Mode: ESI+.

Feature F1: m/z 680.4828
118.0887:13 242.9375:13 474.3250:13 495.2661:81[C30H40O4P+ loss of C12H27N] 496.2726:26 537.4101:25[C39H53O+ loss of C3H14NO3P] 551.3301:73[C34H48O4P+ loss of C8H19N] 552.3378:19 553.3440:13[C34H50O4P+ loss of C8H17N] 553.3876:14 607.3928:100[C38H56O4P+ loss of C4H11N] 608.3900:40 609.3957:22 663.4569:65[C42H64O4P+ loss of NH3] 664.4574:23 665.4507:14 677.4126:40 678.4092:20
ID: Likely Tris(2,4-di-tert-butylphenyl)phosphate, CC(C)(C)c1ccc(OP(=O)(Oc2ccc(C(C)(C)C)cc2C(C)(C)C)Oc2ccc(C(C)(C)C)cc2C(C)(C)C)c(C(C)(C)C)c1 (C42H63O4P, [M+NH4]+). This scan alone may not settle the call. Elutes at 12.9 min.
Candidates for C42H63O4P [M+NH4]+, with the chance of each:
  Tris(2,4-di-tert-butylphenyl)phosphate, CC(C)(C)c1ccc(OP(=O)(Oc2ccc(C(C)(C)C)cc2C(C)(C)C)Oc2ccc(C(C)(C)C)cc2C(C)(C)C)c(C(C)(C)C)c1, p=73%
  not listed, p=27%

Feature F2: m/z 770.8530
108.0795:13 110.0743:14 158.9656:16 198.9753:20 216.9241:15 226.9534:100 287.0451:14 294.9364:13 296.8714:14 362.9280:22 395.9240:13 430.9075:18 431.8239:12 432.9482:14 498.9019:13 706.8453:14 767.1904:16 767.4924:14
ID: Reads as salt cluster ion (C11H7O18F6Na10+). This scan alone may not settle the call. Elutes at 13.2 min.

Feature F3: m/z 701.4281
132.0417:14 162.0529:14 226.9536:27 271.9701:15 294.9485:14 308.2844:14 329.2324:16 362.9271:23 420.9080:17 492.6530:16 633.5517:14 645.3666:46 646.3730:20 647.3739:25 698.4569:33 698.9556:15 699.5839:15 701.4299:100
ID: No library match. No confident formula. Mass differences fit C4H8 to 645.3666. Elutes at 12.1 min.

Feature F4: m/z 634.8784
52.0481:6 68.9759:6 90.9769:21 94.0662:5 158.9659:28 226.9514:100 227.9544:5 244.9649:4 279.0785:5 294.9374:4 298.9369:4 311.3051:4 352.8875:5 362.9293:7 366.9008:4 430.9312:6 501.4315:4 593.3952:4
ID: Likely inorganic or metal-containing ion. This scan alone may not settle the call. Elutes at 13.2 min.

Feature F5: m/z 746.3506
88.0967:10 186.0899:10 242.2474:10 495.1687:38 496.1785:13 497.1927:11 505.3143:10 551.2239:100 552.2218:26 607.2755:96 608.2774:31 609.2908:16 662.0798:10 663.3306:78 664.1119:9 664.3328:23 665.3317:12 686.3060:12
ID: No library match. Formula candidates: C42H52NO11+ (score 0.09, explains 90%). Elutes at 13.0 min.

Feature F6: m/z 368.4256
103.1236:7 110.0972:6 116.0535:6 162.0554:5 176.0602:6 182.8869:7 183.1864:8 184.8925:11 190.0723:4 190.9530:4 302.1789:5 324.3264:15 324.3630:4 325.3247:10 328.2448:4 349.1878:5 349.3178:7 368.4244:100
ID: Best ion formula, uncertain: C25H54N+. This scan alone may not settle the call. Elutes at 12.5 min.

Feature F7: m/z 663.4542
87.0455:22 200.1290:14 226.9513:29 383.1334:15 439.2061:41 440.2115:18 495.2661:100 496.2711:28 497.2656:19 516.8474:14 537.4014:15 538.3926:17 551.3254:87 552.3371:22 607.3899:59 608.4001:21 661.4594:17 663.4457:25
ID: Tentatively Tris(2,4-di-tert-butylphenyl)phosphate, CC(C)(C)c1ccc(OP(=O)(Oc2ccc(C(C)(C)C)cc2C(C)(C)C)Oc2ccc(C(C)(C)C)cc2C(C)(C)C)c(C(C)(C)C)c1 or a related isomer (C42H63O4P, [M+H]+). Elutes at 13.0 min.

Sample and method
Organism listed for the study: Homo sapiens
MS platform: maXis
Preparation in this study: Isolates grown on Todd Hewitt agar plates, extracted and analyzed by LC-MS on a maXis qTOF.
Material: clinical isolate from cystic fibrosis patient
Medium: Todd Hewitt agar
Study: CF Strains Todd Hewitt Agar
Keywords: Cystic fibrosis, bacterial isolates
Accession: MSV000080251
